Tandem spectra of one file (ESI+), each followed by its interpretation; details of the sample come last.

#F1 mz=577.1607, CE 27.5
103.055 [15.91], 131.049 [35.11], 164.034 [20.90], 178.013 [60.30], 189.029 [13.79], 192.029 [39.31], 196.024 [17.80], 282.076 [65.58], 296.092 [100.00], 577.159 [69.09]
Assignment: Low-mass fragments fit 103.055 C8H7+. Tentative formulas, best first: C33H25N2O8+ (score 0.33, explains 100%). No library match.

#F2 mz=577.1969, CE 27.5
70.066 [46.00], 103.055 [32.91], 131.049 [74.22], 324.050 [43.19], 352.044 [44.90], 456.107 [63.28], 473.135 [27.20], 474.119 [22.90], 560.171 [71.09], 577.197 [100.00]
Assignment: Losses from the precursor: NH3 to 560.171. Low-mass fragments fit 103.055 C8H7+. Tentative formulas, best first: C26H33N4O9S+ (score 0.23, explains 88%). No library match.

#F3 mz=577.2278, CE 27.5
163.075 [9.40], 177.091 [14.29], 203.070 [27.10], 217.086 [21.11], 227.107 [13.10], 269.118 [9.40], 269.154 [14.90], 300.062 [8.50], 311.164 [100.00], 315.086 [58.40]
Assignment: Best ion formula, uncertain: C29H37O12+.
Assigned peaks: 163.075: C10H11O2+; 177.091: C11H13O2+; 203.070: C12H11O3+; 217.086: C13H13O3+; 227.107: C15H15O2+; 269.118: C17H17O3+; 269.154: C18H21O2+; 311.164: C20H23O3+; 315.086: C17H15O6+

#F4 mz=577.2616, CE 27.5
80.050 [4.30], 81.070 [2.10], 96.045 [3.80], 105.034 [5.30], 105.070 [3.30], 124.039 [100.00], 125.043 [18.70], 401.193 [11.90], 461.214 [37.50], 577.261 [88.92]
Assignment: Low-mass fragments fit 124.039 C6H6NO2+. Formula: undetermined. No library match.

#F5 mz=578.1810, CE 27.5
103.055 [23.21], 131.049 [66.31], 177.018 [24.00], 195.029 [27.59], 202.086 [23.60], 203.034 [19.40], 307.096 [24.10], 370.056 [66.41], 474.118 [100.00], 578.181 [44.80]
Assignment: Tentative formulas, best first: C34H28NO8+ (score 0.67, explains 96%). The first would be C34H27NO8 as [M+H]+. Assuming C34H28NO8+: main product ions: 474.118 C26H20NO8+, 370.056 C18H12NO8+, 307.096 C19H15O4+, 203.034 C11H7O4+, 202.086 C12H12NO2+, 195.029 C9H7O5+, 177.018 C9H5O4+, 131.049 C9H7O+, 103.055 C8H7+. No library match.

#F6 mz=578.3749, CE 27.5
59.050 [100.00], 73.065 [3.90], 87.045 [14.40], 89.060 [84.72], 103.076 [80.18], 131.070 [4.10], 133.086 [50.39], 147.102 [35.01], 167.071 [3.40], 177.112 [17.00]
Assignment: [M+NH4]+ of C25H52O13, probably COCCOCCOCCOCCOCCOCCOCCOCCOCCOCCOCCOCCO.
Assigned peaks: 59.050: C3H7O+; 87.045: C4H7O2+; 89.060: C4H9O2+; 103.076: C5H11O2+; 131.070: C6H11O3+; 133.086: C6H13O3+; 147.102: C7H15O3+; 177.112: C8H17O4+
Chance of each structure for C25H52O13 [M+NH4]+: 73% COCCOCCOCCOCCOCCOCCOCCOCCOCCOCCOCCOCCO; 27% other

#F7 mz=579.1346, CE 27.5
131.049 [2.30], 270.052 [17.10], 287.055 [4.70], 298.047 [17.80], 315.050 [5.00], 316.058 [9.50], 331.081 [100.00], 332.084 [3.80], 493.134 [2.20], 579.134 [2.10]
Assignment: Likely tricin 7-(6-malonylglucoside), COc1cc(-c2cc(=O)c3c(O)cc(OC4OC(COC(=O)CC(=O)O)C(O)C(O)C4O)cc3o2)cc(OC)c1O or a close isomer (C26H26O15, [M+H]+).
Assigned peaks: 270.052: C15H10O5+•; 287.055: C15H11O6+; 298.047: C16H10O6+•; 315.050: C16H11O7+; 331.081: C17H15O7+; 579.134: C26H27O15+ (precursor)
Chance of each structure: 19% COc1cc(-c2[o+]c3cc(O)cc(O)c3cc2OC2OC(COC(=O)CC(=O)O)C(O)C(O)C2O)cc(OC)c1O as [M]+; 10% tricin 7-(6-malonylglucoside), COc1cc(-c2cc(=O)c3c(O)cc(OC4OC(COC(=O)CC(=O)O)C(O)C(O)C4O)cc3o2)cc(OC)c1O as [M+H]+; 71% other

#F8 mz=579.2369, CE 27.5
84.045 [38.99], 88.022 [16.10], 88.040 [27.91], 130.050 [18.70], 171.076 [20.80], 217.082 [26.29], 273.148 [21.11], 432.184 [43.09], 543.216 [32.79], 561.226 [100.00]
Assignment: Losses from the precursor: H2O to 561.226, 2 H2O to 543.216. Low-mass fragments fit 171.076 C7H11N2O3+, 130.050 C5H8NO3+, 88.040 C3H6NO2+, 84.045 C4H6NO+. Tentative formulas, best first: C28H39N2O9S+ (score 0.09, explains 96%). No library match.

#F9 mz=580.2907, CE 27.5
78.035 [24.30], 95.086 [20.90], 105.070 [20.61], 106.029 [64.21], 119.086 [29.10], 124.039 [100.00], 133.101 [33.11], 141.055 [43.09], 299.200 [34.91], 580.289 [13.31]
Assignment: Best ion formula, uncertain: C33H42NO8+.
Assigned peaks: 78.035: C5H4N+; 95.086: C7H11+; 105.070: C8H9+; 106.029: C6H4NO+; 119.086: C9H11+; 124.039: C6H6NO2+; 133.101: C10H13+; 141.055: C7H9O3+; 299.200: C20H27O2+; 580.289: C33H42NO8+ (precursor)

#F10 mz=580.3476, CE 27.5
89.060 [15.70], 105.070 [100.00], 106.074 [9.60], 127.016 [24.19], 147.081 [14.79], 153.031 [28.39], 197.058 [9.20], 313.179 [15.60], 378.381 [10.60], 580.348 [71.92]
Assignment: Low-mass fragments fit 105.070 C8H9+, 89.060 C4H9O2+. Formula: undetermined. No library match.

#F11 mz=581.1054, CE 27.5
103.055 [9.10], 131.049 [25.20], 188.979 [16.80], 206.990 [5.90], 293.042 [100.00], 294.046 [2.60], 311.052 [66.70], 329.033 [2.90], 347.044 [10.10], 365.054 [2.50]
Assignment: Best ion formula, uncertain: C30H22NaO11+.
Assigned peaks: 103.055: C8H7+; 131.049: C9H7O+; 206.990: C7H4NaO6+; 293.042: C15H10NaO5+; 311.052: C15H12NaO6+

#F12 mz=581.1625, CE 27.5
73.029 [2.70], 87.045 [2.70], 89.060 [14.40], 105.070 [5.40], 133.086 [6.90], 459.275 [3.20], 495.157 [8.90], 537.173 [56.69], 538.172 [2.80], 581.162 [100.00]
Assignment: Best ion formula, uncertain: C28H30NaO12+.
Assigned peaks: 73.029: C3H5O2+; 87.045: C4H7O2+; 89.060: C4H9O2+; 105.070: C8H9+; 133.086: C6H13O3+; 537.173: C27H30NaO10+ (loss of CO2); 581.162: C28H30NaO12+ (precursor)

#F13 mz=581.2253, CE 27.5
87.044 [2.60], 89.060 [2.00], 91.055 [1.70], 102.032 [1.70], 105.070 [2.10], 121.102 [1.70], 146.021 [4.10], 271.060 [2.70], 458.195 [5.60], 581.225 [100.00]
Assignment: Low-mass fragments fit 121.102 C9H13+, 105.070 C8H9+, 91.055 C7H7+, 89.060 C4H9O2+, 87.044 C4H7O2+. Formula: undetermined. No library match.

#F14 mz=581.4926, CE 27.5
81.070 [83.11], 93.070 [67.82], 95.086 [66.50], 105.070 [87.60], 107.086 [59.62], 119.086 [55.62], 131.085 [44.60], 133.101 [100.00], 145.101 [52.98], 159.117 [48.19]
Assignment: Best ion formula, uncertain: C39H65O3+.
Assigned peaks: 81.070: C6H9+; 93.070: C7H9+; 95.086: C7H11+; 105.070: C8H9+; 107.086: C8H11+; 119.086: C9H11+; 131.085: C10H11+; 133.101: C10H13+; 145.101: C11H13+; 159.117: C12H15+

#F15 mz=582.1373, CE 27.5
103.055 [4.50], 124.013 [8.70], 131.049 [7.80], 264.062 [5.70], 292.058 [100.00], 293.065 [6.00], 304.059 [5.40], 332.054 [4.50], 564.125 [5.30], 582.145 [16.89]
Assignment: Tentative formulas, best first: C30H25NNaO10+ (score 0.70, explains 91%). The first would be C30H25NO10 as [M+Na]+. Assuming C30H25NNaO10+: assigned ions: 564.125 C30H23NNaO9+, 332.054 C17H11NNaO5+, 304.059 C16H11NNaO4+, 293.065 C14H13O7+, 292.058 C15H11NNaO4+, 131.049 C9H7O+, 103.055 C8H7+. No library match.

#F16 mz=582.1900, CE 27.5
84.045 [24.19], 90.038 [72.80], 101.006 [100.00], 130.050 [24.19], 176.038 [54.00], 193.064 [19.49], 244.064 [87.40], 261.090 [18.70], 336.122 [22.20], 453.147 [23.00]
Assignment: Losses from the precursor: C5H7NO3 to 453.147. Low-mass fragments fit 130.050 C5H8NO3+, 84.045 C4H6NO+. Formula: undetermined. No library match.

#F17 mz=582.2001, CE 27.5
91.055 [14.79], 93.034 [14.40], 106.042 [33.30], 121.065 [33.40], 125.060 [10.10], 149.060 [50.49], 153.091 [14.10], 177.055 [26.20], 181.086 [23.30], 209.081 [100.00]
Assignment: Tentative formulas, best first: C21H37NNaO16+ (score 0.60, explains 97%). The first would be C21H37NO16 as [M+Na]+. Assuming C21H37NNaO16+: fragments: 209.081 C11H13O4+, 181.086 C10H13O3+, 177.055 C10H9O3+, 153.091 C9H13O2+, 149.060 C9H9O2+, 125.060 C7H9O2+, 121.065 C8H9O+, 93.034 C6H5O+, 91.055 C7H7+. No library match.

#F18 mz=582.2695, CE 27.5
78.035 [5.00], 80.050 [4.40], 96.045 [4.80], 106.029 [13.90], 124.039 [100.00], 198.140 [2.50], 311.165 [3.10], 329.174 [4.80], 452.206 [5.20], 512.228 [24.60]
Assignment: Best ion formula, uncertain: C32H40NO9+.
Assigned peaks: 78.035: C5H4N+; 80.050: C5H6N+; 96.045: C5H6NO+; 106.029: C6H4NO+; 124.039: C6H6NO2+; 329.174: C20H25O4+; 452.206: C26H30NO6+ (loss of C6H10O3); 512.228: C28H34NO8+ (loss of C4H6O)

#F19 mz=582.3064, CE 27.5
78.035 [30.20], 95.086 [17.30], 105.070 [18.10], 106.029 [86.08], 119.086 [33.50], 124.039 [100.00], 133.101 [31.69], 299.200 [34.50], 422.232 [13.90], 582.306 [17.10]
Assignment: C33H44NO8+; most likely C33H43NO8 as [M+H]+. No structure assigned.
Assigned peaks: 78.035: C5H4N+; 95.086: C7H11+; 105.070: C8H9+; 106.029: C6H4NO+; 119.086: C9H11+; 124.039: C6H6NO2+; 133.101: C10H13+; 299.200: C20H27O2+; 422.232: C26H32NO4+ (loss of C7H12O4); 582.306: C33H44NO8+ (precursor)

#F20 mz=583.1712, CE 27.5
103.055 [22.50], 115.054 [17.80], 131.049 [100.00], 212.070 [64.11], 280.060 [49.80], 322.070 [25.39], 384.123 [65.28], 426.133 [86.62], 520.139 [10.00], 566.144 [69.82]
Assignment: Losses from the precursor: NH3 to 566.144. Tentative formulas, best first: C32H27N2O9+ (score 0.75, explains 97%); C24H31N4O11S+ (score 0.16, explains 100%). Assuming C32H27N2O9+: fragment formulas: 566.144 C32H24NO9+, 520.139 C31H22NO7+, 426.133 C26H20NO5+, 384.123 C24H18NO4+, 322.070 C18H12NO5+, 280.060 C16H10NO4+, 212.070 C13H10NO2+, 131.049 C9H7O+, 115.054 C9H7+, 103.055 C8H7+. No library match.

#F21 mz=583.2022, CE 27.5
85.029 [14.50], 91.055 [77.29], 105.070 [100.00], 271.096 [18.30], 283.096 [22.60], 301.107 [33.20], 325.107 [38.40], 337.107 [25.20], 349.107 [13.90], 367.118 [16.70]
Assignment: Tentatively O=C(CCc1ccccc1)c1c(OC2OC(CO)C(O)C(O)C2O)cc(O)c(C2OC(CO)C(O)C(O)C2O)c1O or a related isomer (C27H34O14, [M+H]+).
Assigned peaks: 85.029: C4H5O2+; 91.055: C7H7+; 105.070: C8H9+; 271.096: C16H15O4+; 283.096: C17H15O4+; 301.107: C17H17O5+; 325.107: C19H17O5+
Chance of each structure for C27H34O14 [M+H]+: 15% O=C(CCc1ccccc1)c1c(OC2OC(CO)C(O)C(O)C2O)cc(O)c(C2OC(CO)C(O)C(O)C2O)c1O; 4% O=C(CCc1ccccc1)c1c(O)cc(OC2OC(CO)C(O)C(O)C2O)c(C2OC(CO)C(O)C(O)C2O)c1O (in silico); 81% other

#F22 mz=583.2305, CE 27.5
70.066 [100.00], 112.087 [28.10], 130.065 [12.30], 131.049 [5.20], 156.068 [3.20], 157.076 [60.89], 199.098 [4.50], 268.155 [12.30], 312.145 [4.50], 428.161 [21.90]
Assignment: Best ion formula, uncertain: C31H31N6O6+.
Assigned peaks: 70.066: C4H8N+; 112.087: C5H10N3+; 130.065: C9H8N+; 131.049: C9H7O+; 157.076: C10H9N2+; 199.098: C11H11N4+; 428.161: C25H22N3O4+ (loss of C6H9N3O2)
Chance of each structure for C31H30N6O6 [M+H]+: 18% CC(C)(C)OC(=O)N=C(NC(=O)O)N1CCCC1c1nc(-c2ccc3cc(OCc4ccc(C#N)cc4)ccc3c2)no1; 82% other

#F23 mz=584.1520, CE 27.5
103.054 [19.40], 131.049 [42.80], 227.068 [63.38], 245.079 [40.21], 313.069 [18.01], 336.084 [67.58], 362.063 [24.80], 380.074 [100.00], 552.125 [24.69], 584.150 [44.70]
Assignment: Best ion formula, uncertain: C28H30N3O7S2+.
Assigned peaks: 103.054: C8H7+; 131.049: C9H7O+; 227.068: C10H15N2S2+; 245.079: C10H17N2OS2+; 362.063: C16H16N3O3S2+; 380.074: C16H18N3O4S2+; 552.125: C27H26N3O6S2+ (loss of CH4O); 584.150: C28H30N3O7S2+ (precursor)
Chance of each structure for C28H29N3O7S2 [M+H]+: 29% CSc1ncn2cc(C3=C(C(=O)OC(C)OC(=O)Oc4ccc5c(c4)CCC5)N4C(=O)C(C(C)O)C4C3C)sc12; 71% other

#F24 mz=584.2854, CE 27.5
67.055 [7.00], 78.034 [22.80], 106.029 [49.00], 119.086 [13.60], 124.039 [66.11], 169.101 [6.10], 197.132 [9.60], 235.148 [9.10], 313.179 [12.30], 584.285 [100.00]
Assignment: C32H42NO9+; most likely C32H41NO9 as [M+H]+. No structure assigned.
Assigned peaks: 67.055: C5H7+; 78.034: C5H4N+; 106.029: C6H4NO+; 119.086: C9H11+; 124.039: C6H6NO2+; 169.101: C13H13+; 197.132: C15H17+; 235.148: C18H19+; 313.179: C20H25O3+; 584.285: C32H42NO9+ (precursor)
Chance of each structure for C32H41NO9 [M+H]+: 38% CC(=O)OC(CC1=CC(=O)OC1)C1(C)C2CCC=C(C)C2(C)C(OC(=O)c2cccnc2)C(OC(=O)C(C)C)C1(C)O; 62% other

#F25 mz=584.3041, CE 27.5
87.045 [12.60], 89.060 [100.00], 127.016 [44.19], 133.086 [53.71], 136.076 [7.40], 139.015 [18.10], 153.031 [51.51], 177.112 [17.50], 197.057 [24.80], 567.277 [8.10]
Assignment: Low-mass fragments fit 136.076 C8H10NO+, 133.086 C6H13O3+, 89.060 C4H9O2+, 87.045 C4H7O2+. Tentative formulas, best first: C27H47NNaO11+ (score 0.27, explains 93%). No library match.

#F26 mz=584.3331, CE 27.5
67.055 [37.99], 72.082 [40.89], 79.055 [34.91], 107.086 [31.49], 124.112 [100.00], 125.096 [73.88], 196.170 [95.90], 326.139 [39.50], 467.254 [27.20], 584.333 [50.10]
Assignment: Low-mass fragments fit 125.096 C8H13O+, 124.112 C8H14N+, 107.086 C8H11+. Tentative formulas, best first: C32H46N3O7+ (score 0.15, explains 64%). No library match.

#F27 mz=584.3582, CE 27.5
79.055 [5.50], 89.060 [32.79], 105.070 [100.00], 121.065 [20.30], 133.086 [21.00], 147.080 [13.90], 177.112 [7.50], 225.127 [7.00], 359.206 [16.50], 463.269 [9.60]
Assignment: Tentative formulas, best first: C34H50NO7+ (score 0.90, explains 96%). Assuming C34H50NO7+: assigned ions: 463.269 C26H39O7+, 359.206 C18H31O7+, 225.127 C16H17O+, 147.080 C10H11O+, 121.065 C8H9O+, 105.070 C8H9+, 79.055 C6H7+. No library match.

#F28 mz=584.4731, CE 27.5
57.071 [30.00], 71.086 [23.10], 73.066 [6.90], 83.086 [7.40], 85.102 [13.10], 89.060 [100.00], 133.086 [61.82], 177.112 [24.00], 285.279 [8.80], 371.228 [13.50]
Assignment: Tentatively CCCCCCCCCCCCCCOCCOCCOCCOCCOCCOCCOCCOCCO or a related isomer (C30H62O9, [M+NH4]+).
Assigned peaks: 57.071: C4H9+; 71.086: C5H11+; 73.066: C4H9O+; 83.086: C6H11+; 85.102: C6H13+; 89.060: C4H9O2+; 133.086: C6H13O3+; 177.112: C8H17O4+; 285.279: C18H37O2+; 371.228: C16H35O9+
Chance of each structure for C30H62O9 [M+NH4]+: 60% CCCCCCCCCCCCCCOCCOCCOCCOCCOCCOCCOCCOCCO; 40% other

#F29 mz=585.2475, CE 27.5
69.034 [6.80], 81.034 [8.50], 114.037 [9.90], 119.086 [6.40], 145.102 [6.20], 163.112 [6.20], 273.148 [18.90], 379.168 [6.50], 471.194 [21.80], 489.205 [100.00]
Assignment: Low-mass fragments fit 163.112 C11H15O+, 145.102 C11H13+, 119.086 C9H11+, 81.034 C5H5O+. Formula: undetermined. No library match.

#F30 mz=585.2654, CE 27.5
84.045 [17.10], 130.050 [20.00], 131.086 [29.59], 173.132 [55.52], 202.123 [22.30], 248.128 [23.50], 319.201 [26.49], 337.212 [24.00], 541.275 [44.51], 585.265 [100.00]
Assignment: Losses from the precursor: CO2 to 541.275. Tentative formulas, best first: C27H41N2O12+ (score 0.52, explains 96%). Assuming C27H41N2O12+: assigned ions: 541.275 C26H41N2O10+, 337.212 C18H29N2O4+, 319.201 C18H27N2O3+, 248.128 C14H18NO3+, 202.123 C13H16NO+, 173.132 C13H17+, 131.086 C10H11+, 130.050 C5H8NO3+, 84.045 C4H6NO+. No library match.

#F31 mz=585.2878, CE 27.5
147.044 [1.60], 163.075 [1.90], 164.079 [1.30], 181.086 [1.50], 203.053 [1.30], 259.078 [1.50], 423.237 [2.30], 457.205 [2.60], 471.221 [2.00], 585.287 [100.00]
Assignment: Best ion formula, uncertain: C27H46NaO12+.
Assigned peaks: 147.044: C9H7O2+; 163.075: C10H11O2+; 181.086: C10H13O3+; 203.053: C6H12NaO6+; 423.237: C21H36NaO7+ (loss of C6H10O5); 457.205: C20H34NaO10+ (loss of C7H12O2); 471.221: C21H36NaO10+ (loss of C6H10O2); 585.287: C27H46NaO12+ (precursor)

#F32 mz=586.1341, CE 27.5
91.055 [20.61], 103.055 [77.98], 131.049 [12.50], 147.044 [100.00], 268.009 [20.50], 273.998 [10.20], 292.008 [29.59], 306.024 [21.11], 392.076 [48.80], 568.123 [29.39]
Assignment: C31H24NO11+; most likely C31H23NO11 as [M+H]+. No structure assigned.
Assigned peaks: 91.055: C7H7+; 103.055: C8H7+; 131.049: C9H7O+; 147.044: C9H7O2+; 268.009: C10H6NO8+; 392.076: C21H14NO7+ (loss of C10H10O4); 568.123: C31H22NO10+ (loss of H2O)

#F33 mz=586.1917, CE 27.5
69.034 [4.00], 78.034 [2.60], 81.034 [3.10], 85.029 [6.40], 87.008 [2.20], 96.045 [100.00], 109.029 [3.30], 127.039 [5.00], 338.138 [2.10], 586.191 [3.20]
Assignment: Tentative formulas, best first: C29H32NO12+ (score 0.82, explains 91%). Assuming C29H32NO12+: fragments: 127.039 C6H7O3+, 96.045 C5H6NO+, 85.029 C4H5O2+, 69.034 C4H5O+. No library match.

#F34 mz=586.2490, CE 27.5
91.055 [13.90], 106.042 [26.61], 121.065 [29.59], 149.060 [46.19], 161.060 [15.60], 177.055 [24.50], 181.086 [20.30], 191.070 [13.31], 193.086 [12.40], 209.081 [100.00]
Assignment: Tentatively Citrusin B, COc1cc(C(O)C(CO)Oc2c(OC)cc(C=CCO)cc2OC)ccc1OC1OC(CO)C(O)C(O)C1O or a related isomer (C27H36O13, [M+NH4]+).
Assigned peaks: 91.055: C7H7+; 106.042: C7H6O+•; 121.065: C8H9O+; 149.060: C9H9O2+; 161.060: C10H9O2+; 177.055: C10H9O3+; 181.086: C10H13O3+; 191.070: C11H11O3+; 193.086: C11H13O3+; 209.081: C11H13O4+
Chance of each structure for C27H36O13 [M+NH4]+: 29% Citrusin B, COc1cc(C(O)C(CO)Oc2c(OC)cc(C=CCO)cc2OC)ccc1OC1OC(CO)C(O)C(O)C1O; 11% Guaiacylglycerol beta-sinapyl ether 7-O-glucoside, COc1cc(C(OC2OC(CO)C(O)C(O)C2O)C(CO)Oc2c(OC)cc(C=CCO)cc2OC)ccc1O; 3% COc1cc(C(O)C(CO)Oc2c(OC)cc(C=CCOC3OC(CO)C(O)C(O)C3O)cc2OC)ccc1O; 57% other

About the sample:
Organism listed for the study: Scutellaria barbata
Acquired on: Q Exactive
Dataset: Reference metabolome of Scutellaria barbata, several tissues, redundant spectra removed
